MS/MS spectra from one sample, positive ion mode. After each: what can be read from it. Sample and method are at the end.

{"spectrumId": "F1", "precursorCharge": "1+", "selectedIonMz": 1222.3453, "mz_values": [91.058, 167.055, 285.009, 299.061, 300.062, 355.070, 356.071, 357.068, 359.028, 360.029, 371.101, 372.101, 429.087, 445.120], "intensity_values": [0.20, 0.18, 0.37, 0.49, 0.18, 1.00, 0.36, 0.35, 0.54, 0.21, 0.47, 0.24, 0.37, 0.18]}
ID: Likely siloxane background ion. (p = 0.95). RT 1169 s.

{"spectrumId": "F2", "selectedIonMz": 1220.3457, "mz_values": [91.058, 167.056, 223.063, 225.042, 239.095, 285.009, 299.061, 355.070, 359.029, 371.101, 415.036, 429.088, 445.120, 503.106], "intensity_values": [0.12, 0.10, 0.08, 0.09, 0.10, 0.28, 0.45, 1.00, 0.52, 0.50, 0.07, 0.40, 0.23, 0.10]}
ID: Likely siloxane background ion. (p = 0.95). RT 1171 s.

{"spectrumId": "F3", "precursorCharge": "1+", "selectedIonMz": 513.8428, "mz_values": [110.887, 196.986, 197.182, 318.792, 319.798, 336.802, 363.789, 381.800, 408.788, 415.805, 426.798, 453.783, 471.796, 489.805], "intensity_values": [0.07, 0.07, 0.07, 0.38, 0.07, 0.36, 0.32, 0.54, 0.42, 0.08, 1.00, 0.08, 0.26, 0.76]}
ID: Likely inorganic or metal-containing ion. (p = 0.80). RT 1174 s.

{"spectrumId": "F4", "precursorCharge": "1+", "selectedIonMz": 548.5043, "mz_values": [57.071, 71.087, 100.076, 107.050, 149.060, 163.112, 167.070, 205.122, 325.871, 353.967, 419.353, 442.426, 475.413], "intensity_values": [0.09, 0.06, 0.06, 0.69, 1.00, 0.09, 0.47, 0.06, 0.06, 0.04, 0.56, 0.04, 0.21], "assignment": ["C4H9+", "C5H11+", "", "C7H7O+", "C9H9O2+", "C11H15O+", "C9H11O3+", "", "", "", "C27H47O3+ loss of C8H19N", "", ""]}
ID: Likely Irganox 1076, CCCCCCCCCCCCCCCCCCOC(=O)CCc1cc(C(C)(C)C)c(O)c(C(C)(C)C)c1 or a close isomer (C35H62O3, [M+NH4]+). Likely class: Fatty Acyls. (p = 0.73). RT 1179 s.
Possible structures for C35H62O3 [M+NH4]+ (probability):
  Irganox 1076, CCCCCCCCCCCCCCCCCCOC(=O)CCc1cc(C(C)(C)C)c(O)c(C(C)(C)C)c1 0.73
  octadecyl 3-(2,3-ditert-butyl-4-hydroxyphenyl)propanoate, CCCCCCCCCCCCCCCCCCOC(=O)CCc1ccc(O)c(C(C)(C)C)c1C(C)(C)C 0.05
  other 0.22

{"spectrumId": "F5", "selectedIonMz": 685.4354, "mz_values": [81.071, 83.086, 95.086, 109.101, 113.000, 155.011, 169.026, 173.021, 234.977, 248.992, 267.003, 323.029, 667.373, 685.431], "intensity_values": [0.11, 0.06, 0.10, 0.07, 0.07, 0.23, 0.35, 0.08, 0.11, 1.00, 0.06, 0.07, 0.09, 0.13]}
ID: Tentative composition C42H63NaO4P+. This ion alone may not settle the call. Some main peaks are unassigned, so the spectrum may be mixed. RT 1184 s.

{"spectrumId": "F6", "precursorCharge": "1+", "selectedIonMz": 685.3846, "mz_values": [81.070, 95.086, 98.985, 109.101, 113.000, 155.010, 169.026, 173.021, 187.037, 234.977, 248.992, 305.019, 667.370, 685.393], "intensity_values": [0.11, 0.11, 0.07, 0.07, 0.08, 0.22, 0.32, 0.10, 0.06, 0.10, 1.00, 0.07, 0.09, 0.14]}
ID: Fragments with one fitting formula: 109.101 C8H13+, 95.086 C7H11+, 81.070 C6H9+. Formula: undetermined. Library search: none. RT 1188 s.

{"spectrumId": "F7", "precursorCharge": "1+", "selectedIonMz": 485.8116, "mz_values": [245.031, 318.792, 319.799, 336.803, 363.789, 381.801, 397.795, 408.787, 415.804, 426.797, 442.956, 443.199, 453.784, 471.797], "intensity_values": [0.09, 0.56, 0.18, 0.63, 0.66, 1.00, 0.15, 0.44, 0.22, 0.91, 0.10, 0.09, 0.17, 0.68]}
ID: Likely inorganic or metal-containing ion. (p = 0.80). RT 1192 s.

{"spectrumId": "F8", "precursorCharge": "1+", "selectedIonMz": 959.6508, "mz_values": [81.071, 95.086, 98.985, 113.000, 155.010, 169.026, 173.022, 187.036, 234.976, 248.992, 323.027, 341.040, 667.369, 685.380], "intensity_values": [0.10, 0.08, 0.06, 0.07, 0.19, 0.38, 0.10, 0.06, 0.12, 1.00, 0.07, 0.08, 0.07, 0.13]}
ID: Fragments with one fitting formula: 95.086 C7H11+, 81.071 C6H9+. Formula: undetermined. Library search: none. RT 1195 s.

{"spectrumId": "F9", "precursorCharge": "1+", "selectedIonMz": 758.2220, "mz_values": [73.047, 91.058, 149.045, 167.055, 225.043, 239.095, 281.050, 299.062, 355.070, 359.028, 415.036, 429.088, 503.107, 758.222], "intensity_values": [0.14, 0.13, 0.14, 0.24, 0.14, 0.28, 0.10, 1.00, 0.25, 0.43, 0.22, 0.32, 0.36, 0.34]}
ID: Likely siloxane background ion. (p = 0.95). RT 1200 s.

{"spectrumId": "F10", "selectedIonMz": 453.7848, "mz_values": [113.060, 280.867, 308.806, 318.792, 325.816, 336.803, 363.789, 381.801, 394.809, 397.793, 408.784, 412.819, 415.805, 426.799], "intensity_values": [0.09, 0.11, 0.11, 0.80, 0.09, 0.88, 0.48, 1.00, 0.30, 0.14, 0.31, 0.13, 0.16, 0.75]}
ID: Likely inorganic or metal-containing ion. (p = 0.80). RT 1203 s.

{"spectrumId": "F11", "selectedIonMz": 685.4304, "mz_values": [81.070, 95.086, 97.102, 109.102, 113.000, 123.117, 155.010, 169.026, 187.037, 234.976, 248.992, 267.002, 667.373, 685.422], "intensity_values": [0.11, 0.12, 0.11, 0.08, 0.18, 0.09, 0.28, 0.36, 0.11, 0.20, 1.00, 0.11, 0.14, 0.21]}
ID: Fragments with one fitting formula: 123.117 C9H15+, 109.102 C8H13+, 97.102 C7H13+, 95.086 C7H11+, 81.070 C6H9+. Formula: undetermined. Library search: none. RT 1205 s.

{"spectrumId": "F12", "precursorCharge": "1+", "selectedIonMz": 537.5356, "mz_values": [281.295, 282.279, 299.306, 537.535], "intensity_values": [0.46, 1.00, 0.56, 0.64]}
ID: The ion is C34H69N2O2+. A better scan would help confirm this. RT 1212 s.

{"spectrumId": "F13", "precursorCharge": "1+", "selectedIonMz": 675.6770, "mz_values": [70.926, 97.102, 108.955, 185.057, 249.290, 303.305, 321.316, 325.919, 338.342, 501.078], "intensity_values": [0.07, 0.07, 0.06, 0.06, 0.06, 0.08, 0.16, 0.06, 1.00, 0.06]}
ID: The ion is C44H87N2O2+. RT 1215 s.

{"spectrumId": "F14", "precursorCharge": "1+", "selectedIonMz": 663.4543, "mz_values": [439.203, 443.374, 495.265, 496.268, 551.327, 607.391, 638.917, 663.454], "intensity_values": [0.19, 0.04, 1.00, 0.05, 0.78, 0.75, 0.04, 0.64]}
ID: Tentative composition C42H64O4P+. This spectrum alone may not be enough to confirm it. RT 1216 s.

{"spectrumId": "F15", "precursorCharge": "1+", "selectedIonMz": 548.5044, "mz_values": [57.071, 71.086, 107.050, 149.060, 163.112, 167.071, 197.124, 205.123, 325.918, 419.351, 443.012, 445.024, 475.412], "intensity_values": [0.08, 0.05, 0.75, 1.00, 0.13, 0.53, 0.04, 0.07, 0.04, 0.59, 0.04, 0.04, 0.24], "assignment": ["C4H9+", "C5H11+", "C7H7O+", "C9H9O2+", "C11H15O+", "C9H11O3+", "", "C13H17O2+", "", "", "", "", ""]}
ID: Likely Irganox 1076, CCCCCCCCCCCCCCCCCCOC(=O)CCc1cc(C(C)(C)C)c(O)c(C(C)(C)C)c1 or a close isomer (C35H62O3, [M+NH4]+). Likely class: Fatty Acyls. (p = 0.73). RT 1217 s.
Possible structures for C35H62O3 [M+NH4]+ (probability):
  Irganox 1076, CCCCCCCCCCCCCCCCCCOC(=O)CCc1cc(C(C)(C)C)c(O)c(C(C)(C)C)c1 0.73
  octadecyl 3-(2,3-ditert-butyl-4-hydroxyphenyl)propanoate, CCCCCCCCCCCCCCCCCCOC(=O)CCc1ccc(O)c(C(C)(C)C)c1C(C)(C)C 0.05
  other 0.22

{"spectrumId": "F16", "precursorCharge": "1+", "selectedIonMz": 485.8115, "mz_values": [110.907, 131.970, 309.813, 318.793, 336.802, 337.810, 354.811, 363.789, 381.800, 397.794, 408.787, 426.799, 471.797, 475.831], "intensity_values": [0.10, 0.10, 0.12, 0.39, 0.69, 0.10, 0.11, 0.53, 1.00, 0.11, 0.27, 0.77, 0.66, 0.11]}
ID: Likely inorganic or metal-containing ion. (p = 0.80). RT 1223 s.

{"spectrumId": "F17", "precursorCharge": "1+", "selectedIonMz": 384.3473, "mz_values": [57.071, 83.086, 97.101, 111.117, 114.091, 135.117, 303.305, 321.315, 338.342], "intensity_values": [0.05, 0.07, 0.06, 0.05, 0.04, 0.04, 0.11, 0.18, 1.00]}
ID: The ion is C23H46NO3+. RT 1225 s.

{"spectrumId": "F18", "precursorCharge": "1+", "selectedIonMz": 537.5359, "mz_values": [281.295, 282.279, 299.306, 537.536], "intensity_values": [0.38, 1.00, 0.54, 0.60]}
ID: Tentative composition C34H69N2O2+. This spectrum alone may not be enough to confirm it. RT 1235 s.

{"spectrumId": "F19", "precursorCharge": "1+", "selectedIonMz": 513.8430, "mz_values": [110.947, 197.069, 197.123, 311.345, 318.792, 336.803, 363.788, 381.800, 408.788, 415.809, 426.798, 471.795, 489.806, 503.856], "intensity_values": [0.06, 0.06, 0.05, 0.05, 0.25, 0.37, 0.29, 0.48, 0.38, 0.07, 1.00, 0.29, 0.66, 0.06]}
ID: Likely inorganic or metal-containing ion. (p = 0.80). RT 1243 s.

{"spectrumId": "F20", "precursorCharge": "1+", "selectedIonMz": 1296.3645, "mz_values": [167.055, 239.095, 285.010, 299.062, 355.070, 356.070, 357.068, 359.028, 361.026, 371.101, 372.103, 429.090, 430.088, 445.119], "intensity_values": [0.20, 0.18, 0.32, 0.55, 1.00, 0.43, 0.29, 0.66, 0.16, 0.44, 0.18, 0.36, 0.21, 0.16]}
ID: Likely siloxane background ion. (p = 0.95). RT 1253 s.

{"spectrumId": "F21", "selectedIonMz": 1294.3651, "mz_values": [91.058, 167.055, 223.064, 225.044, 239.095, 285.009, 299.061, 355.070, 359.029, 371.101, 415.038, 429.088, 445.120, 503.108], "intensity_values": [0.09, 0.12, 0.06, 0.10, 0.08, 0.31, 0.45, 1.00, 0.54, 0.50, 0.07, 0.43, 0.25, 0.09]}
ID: Likely siloxane background ion. (p = 0.95). RT 1253 s.

{"spectrumId": "F22", "precursorCharge": "1+", "selectedIonMz": 475.4153, "mz_values": [57.071, 71.086, 78.095, 85.102, 93.933, 107.050, 116.950, 149.060, 163.112, 167.070, 194.202, 205.122, 443.355], "intensity_values": [0.08, 0.08, 0.05, 0.09, 0.06, 0.97, 0.05, 1.00, 0.21, 0.35, 0.06, 0.07, 0.08], "assignment": ["C4H9+", "C5H11+", "", "C6H13+", "", "C7H7O+", "", "C9H9O2+", "C11H15O+", "C9H11O3+", "", "", ""]}
ID: Likely octadecyl 3-(3-tert-butyl-4-hydroxyphenyl)propanoate, CCCCCCCCCCCCCCCCCCOC(=O)CCc1ccc(O)c(C(C)(C)C)c1 or a close isomer (C31H54O3, [M+H]+). Likely class: Fatty Acyls. (p = 0.71). RT 1265 s.
Possible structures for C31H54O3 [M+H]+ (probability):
  octadecyl 3-(3-tert-butyl-4-hydroxyphenyl)propanoate, CCCCCCCCCCCCCCCCCCOC(=O)CCc1ccc(O)c(C(C)(C)C)c1 0.71
  tetradecyl 3-(3,5-ditert-butyl-4-hydroxyphenyl)propanoate, CCCCCCCCCCCCCCOC(=O)CCc1cc(C(C)(C)C)c(O)c(C(C)(C)C)c1 0.04
  other 0.25

{"spectrumId": "F23", "precursorCharge": "1+", "selectedIonMz": 548.5045, "mz_values": [57.071, 71.086, 107.049, 149.060, 163.112, 167.070, 205.123, 219.176, 419.352, 475.413], "intensity_values": [0.09, 0.05, 0.66, 1.00, 0.16, 0.49, 0.11, 0.05, 0.52, 0.26], "assignment": ["C4H9+", "C5H11+", "C7H7O+", "C9H9O2+", "C11H15O+", "C9H11O3+", "C13H17O2+", "C15H23O+", "", ""]}
ID: Likely Irganox 1076, CCCCCCCCCCCCCCCCCCOC(=O)CCc1cc(C(C)(C)C)c(O)c(C(C)(C)C)c1 or a close isomer (C35H62O3, [M+NH4]+). Likely class: Fatty Acyls. (p = 0.73). RT 1271 s.
Possible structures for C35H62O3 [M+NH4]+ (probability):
  Irganox 1076, CCCCCCCCCCCCCCCCCCOC(=O)CCc1cc(C(C)(C)C)c(O)c(C(C)(C)C)c1 0.73
  octadecyl 3-(2,3-ditert-butyl-4-hydroxyphenyl)propanoate, CCCCCCCCCCCCCCCCCCOC(=O)CCc1ccc(O)c(C(C)(C)C)c1C(C)(C)C 0.05
  other 0.22

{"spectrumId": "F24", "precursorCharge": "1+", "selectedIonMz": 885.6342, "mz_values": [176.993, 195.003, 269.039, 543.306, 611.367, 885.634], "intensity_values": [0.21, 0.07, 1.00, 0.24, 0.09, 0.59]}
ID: Tentative composition C51H91NaO8P+. This ion alone may not settle the call. RT 1277 s.

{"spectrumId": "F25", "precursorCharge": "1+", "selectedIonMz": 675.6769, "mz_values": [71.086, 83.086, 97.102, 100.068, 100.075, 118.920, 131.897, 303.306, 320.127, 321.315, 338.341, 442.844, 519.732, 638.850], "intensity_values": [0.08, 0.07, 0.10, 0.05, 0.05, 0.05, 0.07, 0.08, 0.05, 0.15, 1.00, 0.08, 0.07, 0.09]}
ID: Possibly a dimer of the ion at 338.341. Fragments with one fitting formula: 97.102 C7H13+, 83.086 C6H11+, 71.086 C5H11+. Formula: undetermined. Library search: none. RT 1277 s.

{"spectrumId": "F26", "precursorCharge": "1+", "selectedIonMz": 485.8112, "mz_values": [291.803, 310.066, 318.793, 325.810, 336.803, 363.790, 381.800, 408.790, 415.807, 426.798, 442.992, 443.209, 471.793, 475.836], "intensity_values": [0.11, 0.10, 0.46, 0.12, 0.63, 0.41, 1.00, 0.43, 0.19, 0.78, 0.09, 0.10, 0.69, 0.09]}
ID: Likely inorganic or metal-containing ion. (p = 0.80). RT 1277 s.

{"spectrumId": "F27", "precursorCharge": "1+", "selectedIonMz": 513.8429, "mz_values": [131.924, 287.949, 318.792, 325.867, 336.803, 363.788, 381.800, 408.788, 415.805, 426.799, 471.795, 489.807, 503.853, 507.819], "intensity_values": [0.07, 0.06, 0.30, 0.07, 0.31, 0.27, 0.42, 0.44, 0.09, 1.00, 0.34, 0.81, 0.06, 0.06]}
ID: Likely inorganic or metal-containing ion. (p = 0.80). RT 1282 s.

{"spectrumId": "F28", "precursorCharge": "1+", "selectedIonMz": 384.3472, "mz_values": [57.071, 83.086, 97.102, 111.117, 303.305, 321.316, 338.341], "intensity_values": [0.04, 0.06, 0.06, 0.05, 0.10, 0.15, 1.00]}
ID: The ion is C23H46NO3+. RT 1302 s.

{"spectrumId": "F29", "selectedIonMz": 419.3517, "mz_values": [57.071, 71.086, 85.102, 107.050, 121.065, 127.148, 149.024, 149.060, 197.090, 293.173, 325.287], "intensity_values": [0.27, 0.44, 0.23, 1.00, 0.05, 0.04, 0.22, 0.28, 0.05, 0.04, 0.05], "assignment": ["C4H9+", "C5H11+", "C6H13+", "C7H7O+", "C8H9O+", "C9H19+", "", "C9H9O2+", "", "", ""]}
ID: Ion C27H47O3+, likely [M+H]+ of C27H46O3; structure open. (p = 0.98). RT 1309 s.
Possible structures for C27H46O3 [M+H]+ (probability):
  octadecyl 3-(4-hydroxyphenyl)propanoate, CCCCCCCCCCCCCCCCCCOC(=O)CCc1ccc(O)cc1 0.29
  other 0.71

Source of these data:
Sample origin: Natronolimnobius innermongolicus
MS platform: Q Exactive
Material: archaeal cells, intact polar lipids
Strain: JCM 12255
Project: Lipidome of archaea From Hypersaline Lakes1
